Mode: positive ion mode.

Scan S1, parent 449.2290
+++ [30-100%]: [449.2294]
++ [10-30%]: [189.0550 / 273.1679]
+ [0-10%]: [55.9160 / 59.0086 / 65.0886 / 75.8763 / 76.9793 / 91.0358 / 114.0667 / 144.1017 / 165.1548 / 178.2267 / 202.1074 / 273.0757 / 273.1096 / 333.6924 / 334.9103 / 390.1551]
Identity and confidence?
Neutral losses: C3H9N to 390.1551. Low-mass fragments fit 144.1017 C7H14NO2+, 114.0667 C4H8N3O+. CE 20.

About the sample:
Source given for the study: Homo sapiens
Data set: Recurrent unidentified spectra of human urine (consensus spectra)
